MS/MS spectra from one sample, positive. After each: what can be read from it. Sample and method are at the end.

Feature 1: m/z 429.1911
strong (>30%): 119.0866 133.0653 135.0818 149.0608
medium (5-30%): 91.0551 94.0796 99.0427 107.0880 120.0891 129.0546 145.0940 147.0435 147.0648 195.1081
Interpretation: Ion formula probably C24H29O7+. Confidence 0.86. RT 5.5 min.
Peak assignments: m/z 91.0551 C7H7+; m/z 99.0427 C5H7O2+; m/z 119.0866 C9H11+; m/z 129.0546 C6H9O3+; m/z 133.0653 C9H9O+; m/z 135.0818 C9H11O+; m/z 147.0435 C9H7O2+; m/z 147.0648 C6H11O4+; m/z 149.0608 C9H9O2+

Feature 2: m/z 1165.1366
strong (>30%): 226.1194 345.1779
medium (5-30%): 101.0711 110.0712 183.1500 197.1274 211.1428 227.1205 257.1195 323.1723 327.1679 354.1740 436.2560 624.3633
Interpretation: Small ions: 101.0711 C4H9N2O+. RT 5.0 min.

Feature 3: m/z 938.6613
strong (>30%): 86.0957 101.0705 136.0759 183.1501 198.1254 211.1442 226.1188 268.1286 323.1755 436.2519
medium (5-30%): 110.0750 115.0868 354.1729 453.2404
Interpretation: Small ions: 115.0868 C5H11N2O+, 101.0705 C4H9N2O+, 86.0957 C5H12N+. RT 5.0 min.

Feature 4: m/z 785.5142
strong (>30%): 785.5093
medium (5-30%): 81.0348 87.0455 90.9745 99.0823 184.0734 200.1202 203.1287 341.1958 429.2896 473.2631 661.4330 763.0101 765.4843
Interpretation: Small ions: 99.0823 C6H11O+, 87.0455 C4H7O2+. RT 10.0 min.

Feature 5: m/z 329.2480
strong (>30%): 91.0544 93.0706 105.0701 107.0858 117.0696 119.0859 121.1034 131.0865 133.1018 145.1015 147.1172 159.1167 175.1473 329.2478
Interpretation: Composition C22H33O2+; not identified further. A better scan would help confirm this. Confidence 0.96. RT 8.1 min.
Peak assignments: m/z 91.0544 C7H7+; m/z 93.0706 C7H9+; m/z 105.0701 C8H9+; m/z 107.0858 C8H11+; m/z 117.0696 C9H9+; m/z 119.0859 C9H11+; m/z 131.0865 C10H11+; m/z 133.1018 C10H13+; m/z 145.1015 C11H13+; m/z 147.1172 C11H15+; m/z 159.1167 C12H15+; m/z 175.1473 C13H19+; m/z 329.2478 C22H33O2+ (precursor)

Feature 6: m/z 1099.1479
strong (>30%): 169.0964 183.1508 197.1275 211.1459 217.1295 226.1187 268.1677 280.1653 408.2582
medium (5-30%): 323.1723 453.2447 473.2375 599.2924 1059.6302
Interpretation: No annotation. RT 5.1 min.

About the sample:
Source: Homo sapiens
Instrument: maXis
Material: breast milk
Method: RPLC positive mode, maXis impact HD
Project: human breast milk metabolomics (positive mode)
Tags: breast milk, prenatal, drugs
